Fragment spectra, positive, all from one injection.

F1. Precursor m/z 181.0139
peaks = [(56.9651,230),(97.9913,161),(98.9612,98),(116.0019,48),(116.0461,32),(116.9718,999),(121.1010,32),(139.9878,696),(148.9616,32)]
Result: Likely inorganic or metal-containing ion. Eluted at 6.7 min.

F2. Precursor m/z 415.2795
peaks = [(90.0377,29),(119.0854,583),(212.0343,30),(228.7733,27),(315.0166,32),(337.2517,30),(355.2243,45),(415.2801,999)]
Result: [M+Na]+ of C24H40O4; probably Deoxycholic acid, CC(CCC(=O)O)C1CCC2C3CCC4CC(O)CCC4(C)C3CC(O)C12C or a near isomer. Likely class: Steroids and steroid derivatives. This scan alone may not settle the call. Eluted at 6.7 min.
Chance of each structure for C24H40O4 [M+Na]+: Deoxycholic acid, CC(CCC(=O)O)C1CCC2C3CCC4CC(O)CCC4(C)C3CC(O)C12C, p=22% | Isodeoxycholic acid, CC(CCC(=O)O)C1CCC2C3C(O)CC4CCCCC4(C)C3CC(O)C12C, p=10% | CC(CCC(=O)O)C1CC(O)C2C3CCC4CC(O)CCC4(C)C3CCC12C, p=9% | CC(CCC(=O)O)C1CCC2C3CCC4CC(O)CCC4(C)C3C(O)CC12C, p=8% | ChenoDeoxyCholic acid, CC(CCC(=O)O)C1CCC2C3C(O)CC4CC(O)CCC4(C)C3CCC12C, p=7% | something else, p=44%
Annotated peaks: 415.2801 C24H40NaO4+ (precursor) | 355.2243 C21H32NaO3+ loss of C3H8O | 337.2517 C24H33O+ loss of H7NaO3 | 119.0854 C9H11+

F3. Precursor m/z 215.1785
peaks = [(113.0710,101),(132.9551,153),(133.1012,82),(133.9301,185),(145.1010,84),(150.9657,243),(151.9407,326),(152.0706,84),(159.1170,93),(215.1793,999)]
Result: Ion formula C16H23+; adduct and structure open. This scan alone may not settle the call. Some main peaks are unassigned, so the spectrum may be mixed. Eluted at 6.7 min.

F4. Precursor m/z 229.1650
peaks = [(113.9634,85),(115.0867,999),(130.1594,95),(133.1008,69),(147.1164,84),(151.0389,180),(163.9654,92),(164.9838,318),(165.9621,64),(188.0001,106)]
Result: Best ion formula, uncertain: C10H21N4O2+. This scan alone may not settle the call. Eluted at 6.7 min.
Annotated peaks: 130.1594 C8H20N+ loss of C2HN3O2 | 115.0867 C5H11N2O+ loss of C5H10N2O

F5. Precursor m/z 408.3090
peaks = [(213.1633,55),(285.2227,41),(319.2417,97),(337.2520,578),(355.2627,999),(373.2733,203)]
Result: [M+NH4]+ of C24H38O4; probably 7alpha-hydroxy-3-oxo-5beta-cholan-24-oate, CC(CCC(=O)O)C1CCC2C3C(O)CC4CC(=O)CCC4(C)C3CCC12C or a near isomer. Likely class: Steroids and steroid derivatives. Eluted at 6.7 min.
Chance of each structure for C24H38O4 [M+NH4]+: 12alpha-hydroxy-3-oxo-5beta-cholan-24-oate, CC(CCC(=O)O)C1CCC2C3CCC4CC(=O)CCC4(C)C3CC(O)C12C, p=28% | 7alpha-hydroxy-3-oxo-5beta-cholan-24-oate, CC(CCC(=O)O)C1CCC2C3C(O)CC4CC(=O)CCC4(C)C3CCC12C, p=21% | CC(CCC(=O)O)C1CCC2C3CC(=O)C4CC(O)CCC4(C)C3CCC12C, p=3% | something else, p=48%
Annotated peaks: 373.2733 C24H37O3+ loss of H2O + NH3 | 355.2627 C24H35O2+ loss of 2 H2O + NH3 | 337.2520 C24H33O+ loss of H9NO3 | 319.2417 C24H31+ loss of H11NO4 | 213.1633 C16H21+ loss of C8H21NO4

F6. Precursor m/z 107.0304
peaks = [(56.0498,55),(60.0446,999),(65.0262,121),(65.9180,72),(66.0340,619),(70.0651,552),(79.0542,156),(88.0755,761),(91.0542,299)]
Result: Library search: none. No confident formula. Eluted at 6.7 min.

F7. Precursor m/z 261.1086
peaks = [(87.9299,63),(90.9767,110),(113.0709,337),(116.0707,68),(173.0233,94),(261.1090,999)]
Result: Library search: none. No confident formula. Low-mass fragments fit 116.0707 C5H10NO2+, 113.0709 C5H9N2O+. Eluted at 6.7 min.

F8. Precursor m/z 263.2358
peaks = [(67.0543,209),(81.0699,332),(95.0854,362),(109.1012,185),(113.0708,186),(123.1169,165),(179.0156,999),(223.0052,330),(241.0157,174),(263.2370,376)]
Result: Ion formula C18H31O+; adduct and structure open. Eluted at 6.8 min.

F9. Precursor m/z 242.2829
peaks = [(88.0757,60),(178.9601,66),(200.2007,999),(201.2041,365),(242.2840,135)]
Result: Best ion formula, uncertain: C16H36N+. This scan alone may not settle the call. Some main peaks are unassigned, so the spectrum may be mixed. Eluted at 6.8 min.

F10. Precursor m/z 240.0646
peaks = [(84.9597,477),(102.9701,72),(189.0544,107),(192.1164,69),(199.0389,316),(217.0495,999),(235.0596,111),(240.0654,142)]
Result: Likely calcium adduct ion: CaC8H14N3O3+. Eluted at 6.8 min.

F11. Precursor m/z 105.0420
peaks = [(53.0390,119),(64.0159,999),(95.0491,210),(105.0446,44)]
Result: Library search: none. No confident formula. Low-mass fragments fit 53.0390 C4H5+. Eluted at 6.8 min.

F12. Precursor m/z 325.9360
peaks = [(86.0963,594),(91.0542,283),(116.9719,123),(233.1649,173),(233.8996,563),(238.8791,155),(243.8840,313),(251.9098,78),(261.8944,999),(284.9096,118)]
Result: Likely inorganic or metal-containing ion. Eluted at 6.8 min.

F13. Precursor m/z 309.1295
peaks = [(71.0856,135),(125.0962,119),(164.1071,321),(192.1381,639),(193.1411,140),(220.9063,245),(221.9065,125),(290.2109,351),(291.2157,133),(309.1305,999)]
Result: Best ion formula, uncertain: C14H22NaO6+. The call may need more than this one scan. Some main peaks are unassigned, so the spectrum may be mixed. Eluted at 6.8 min.

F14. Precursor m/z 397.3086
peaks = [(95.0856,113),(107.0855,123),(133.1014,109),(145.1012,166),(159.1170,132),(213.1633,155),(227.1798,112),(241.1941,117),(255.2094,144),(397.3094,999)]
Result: Likely formula C27H44O4 ([M+H-2H2O]+, ion C27H41O2+). Likely class: Steroids and steroid derivatives. Eluted at 6.8 min.
Annotated peaks: 397.3094 C27H41O2+ (precursor) | 241.1941 C18H25+ loss of C9H16O2 | 227.1798 C17H23+ loss of C10H18O2 | 213.1633 C16H21+ loss of C11H20O2 | 159.1170 C12H15+ | 145.1012 C11H13+ | 133.1014 C10H13+ | 107.0855 C8H11+ | 95.0856 C7H11+

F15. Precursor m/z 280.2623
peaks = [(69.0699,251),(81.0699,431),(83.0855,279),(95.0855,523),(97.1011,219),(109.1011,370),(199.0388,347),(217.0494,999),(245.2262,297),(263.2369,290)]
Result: Ion formula C18H34NO+; adduct and structure open. Another ion of the same compound would help confirm this. Eluted at 6.8 min.
Annotated peaks: 263.2369 C18H31O+ loss of NH3 | 245.2262 C18H29+ loss of H2O + NH3 | 109.1011 C8H13+ loss of C10H21NO | 97.1011 C7H13+ loss of C11H21NO | 95.0855 C7H11+ loss of C11H23NO | 83.0855 C6H11+ loss of C12H23NO | 81.0699 C6H9+ loss of C12H25NO | 69.0699 C5H9+

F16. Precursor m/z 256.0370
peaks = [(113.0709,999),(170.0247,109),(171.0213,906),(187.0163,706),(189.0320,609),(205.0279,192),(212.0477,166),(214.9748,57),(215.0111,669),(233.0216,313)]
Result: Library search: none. No confident formula. Precursor loses CO2 to 212.0477. Low-mass fragments fit 113.0709 C5H9N2O+. Eluted at 6.8 min.

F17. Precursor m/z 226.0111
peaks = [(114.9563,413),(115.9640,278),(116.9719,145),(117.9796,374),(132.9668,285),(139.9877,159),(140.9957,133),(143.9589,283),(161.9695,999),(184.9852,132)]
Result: Likely inorganic or metal-containing ion. Eluted at 6.8 min.

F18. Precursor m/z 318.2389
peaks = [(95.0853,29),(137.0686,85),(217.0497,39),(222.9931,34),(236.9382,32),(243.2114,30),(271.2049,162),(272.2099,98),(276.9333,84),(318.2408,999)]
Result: Best ion formula, uncertain: C18H33NNaO2+. Another ion of the same compound would help confirm this. Eluted at 6.9 min.

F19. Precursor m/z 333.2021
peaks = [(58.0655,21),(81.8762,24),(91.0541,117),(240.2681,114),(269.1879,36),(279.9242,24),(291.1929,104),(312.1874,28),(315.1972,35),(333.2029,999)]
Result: Best ion formula, uncertain: C18H30NaO4+. Eluted at 6.9 min.
Annotated peaks: 333.2029 C18H30NaO4+ (precursor) | 291.1929 C16H28NaO3+ loss of C2H2O | 269.1879 C17H26NaO+ loss of CH2O2 + H2O | 91.0541 C7H7+

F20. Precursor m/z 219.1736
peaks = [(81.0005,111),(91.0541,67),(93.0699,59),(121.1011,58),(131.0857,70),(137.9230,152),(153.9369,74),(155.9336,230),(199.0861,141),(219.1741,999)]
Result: Best ion formula, uncertain: C15H23O+. Eluted at 6.9 min.

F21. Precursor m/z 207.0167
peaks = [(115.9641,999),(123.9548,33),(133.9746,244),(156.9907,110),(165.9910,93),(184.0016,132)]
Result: Likely inorganic or metal-containing ion. Eluted at 6.9 min.

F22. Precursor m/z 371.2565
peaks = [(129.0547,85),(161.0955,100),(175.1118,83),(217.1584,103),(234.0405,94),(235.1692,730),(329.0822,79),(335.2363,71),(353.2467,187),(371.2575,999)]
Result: Likely 3-oxochola-4,6-dien-24-oate, CC(CCC(=O)O)C1CCC2C3C=CC4=CC(=O)CCC4(C)C3CCC12C (C24H34O3, [M+H]+). Likely class: Steroids and steroid derivatives. Eluted at 7.0 min.
Chance of each structure for C24H34O3 [M+H]+: 3-oxochola-4,6-dien-24-oate, CC(CCC(=O)O)C1CCC2C3C=CC4=CC(=O)CCC4(C)C3CCC12C, p=83% | C=CCC1CC2=CC(=O)CCC2(C)C2CCC3(C)C(CC(=O)O)CCC3C12, p=3% | something else, p=14%
Annotated peaks: 371.2575 C24H35O3+ (precursor) | 353.2467 C24H33O2+ loss of H2O | 335.2363 C24H31O+ loss of 2 H2O | 235.1692 C15H23O2+ loss of C9H12O | 217.1584 C15H21O+ loss of C9H14O2 | 175.1118 C12H15O+ loss of C12H20O2 | 161.0955 C11H13O+ | 129.0547 C6H9O3+

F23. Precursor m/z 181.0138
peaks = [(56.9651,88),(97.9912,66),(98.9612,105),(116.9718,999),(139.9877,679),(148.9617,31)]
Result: Likely inorganic or metal-containing ion. Eluted at 7.0 min.

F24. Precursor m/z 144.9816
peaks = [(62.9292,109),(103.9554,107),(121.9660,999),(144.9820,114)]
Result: Likely inorganic or metal-containing ion. Eluted at 7.0 min.

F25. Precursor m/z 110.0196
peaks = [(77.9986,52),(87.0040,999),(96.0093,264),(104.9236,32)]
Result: Likely magnesium adduct ion: MgC2H4N3O+. Eluted at 7.0 min.

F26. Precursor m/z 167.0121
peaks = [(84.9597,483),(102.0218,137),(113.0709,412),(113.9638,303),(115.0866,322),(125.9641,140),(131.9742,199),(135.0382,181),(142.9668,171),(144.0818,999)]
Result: Likely inorganic or metal-containing ion. This scan alone may not settle the call. Eluted at 7.1 min.

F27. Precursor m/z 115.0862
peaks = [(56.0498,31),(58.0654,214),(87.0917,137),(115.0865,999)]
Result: Likely formula C5H10N2O ([M+H]+, ion C5H11N2O+). Eluted at 7.1 min.
Chance of each structure for C5H10N2O [M+H]+: 1,3-Dimethyl-2-imidazolidinone, CN1CCN(C)C1=O, p=34% | 1-methylpiperazin-2-one, CN1CCNCC1=O, p=7% | something else, p=59%
Annotated peaks: 115.0865 C5H11N2O+ (precursor) | 87.0917 C4H11N2+ loss of CO | 58.0654 C3H8N+ loss of C2H3NO | 56.0498 C3H6N+ loss of C2H5NO

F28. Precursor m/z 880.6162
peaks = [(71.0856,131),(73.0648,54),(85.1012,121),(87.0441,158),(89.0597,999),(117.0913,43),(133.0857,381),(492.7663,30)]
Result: Likely formula C42H86O17 ([M+NH4]+, ion C42H90NO17+). Eluted at 7.1 min.
Chance of each structure for C42H86O17 [M+NH4]+: CCCCCCCCCCOCCOCCOCCOCCOCCOCCOCCOCCOCCOCCOCCOCCOCCOCCOCCOCCO, p=47% | something else, p=53%
Annotated peaks: 133.0857 C6H13O3+ | 117.0913 C6H13O2+ | 89.0597 C4H9O2+ | 87.0441 C4H7O2+ | 85.1012 C6H13+ | 73.0648 C4H9O+ | 71.0856 C5H11+

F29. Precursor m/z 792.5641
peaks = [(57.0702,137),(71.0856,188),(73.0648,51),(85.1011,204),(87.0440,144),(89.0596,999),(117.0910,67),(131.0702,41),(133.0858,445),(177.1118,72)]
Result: [M+NH4]+ of C38H78O15; probably CCCCCCCCCCOCCOCCOCCOCCOCCOCCOCCOCCOCCOCCOCCOCCOCCOCCO or a near isomer. Likely class: Organooxygen compounds. Eluted at 7.1 min.
Chance of each structure for C38H78O15 [M+NH4]+: CCCCCCCCCCOCCOCCOCCOCCOCCOCCOCCOCCOCCOCCOCCOCCOCCOCCO, p=71% | something else, p=29%
Annotated peaks: 177.1118 C8H17O4+ | 133.0858 C6H13O3+ | 131.0702 C6H11O3+ | 117.0910 C6H13O2+ | 89.0596 C4H9O2+ | 87.0440 C4H7O2+ | 85.1011 C6H13+ | 73.0648 C4H9O+ | 71.0856 C5H11+ | 57.0702 C4H9+

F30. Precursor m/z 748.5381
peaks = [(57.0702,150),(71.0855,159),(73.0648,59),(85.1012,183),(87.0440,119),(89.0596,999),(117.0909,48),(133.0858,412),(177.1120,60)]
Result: [M+NH4]+ of C36H74O14; a weak lead is CCCCCCCCCCOCCOCCOCCOCCOCCOCCOCCOCCOCCOCCOCCOCCOCCO or something close to it. Likely class: Organooxygen compounds. Eluted at 7.2 min.
Chance of each structure for C36H74O14 [M+NH4]+: CCCCCCCCCCOCCOCCOCCOCCOCCOCCOCCOCCOCCOCCOCCOCCOCCO, p=61% | something else, p=39%
Annotated peaks: 177.1120 C8H17O4+ | 133.0858 C6H13O3+ | 117.0909 C6H13O2+ | 89.0596 C4H9O2+ | 87.0440 C4H7O2+ | 85.1012 C6H13+ | 73.0648 C4H9O+ | 71.0855 C5H11+ | 57.0702 C4H9+

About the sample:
Organism: Nasua nasua
Instrument: Q Exactive
Preparation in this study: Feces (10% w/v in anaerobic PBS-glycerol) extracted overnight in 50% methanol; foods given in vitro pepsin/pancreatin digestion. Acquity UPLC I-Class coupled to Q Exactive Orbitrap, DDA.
Extract: 50% methanol
Material: feces
Method: LC-MS/MS, Q Exactive, DDA
Project: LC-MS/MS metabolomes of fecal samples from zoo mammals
Keywords: Feces
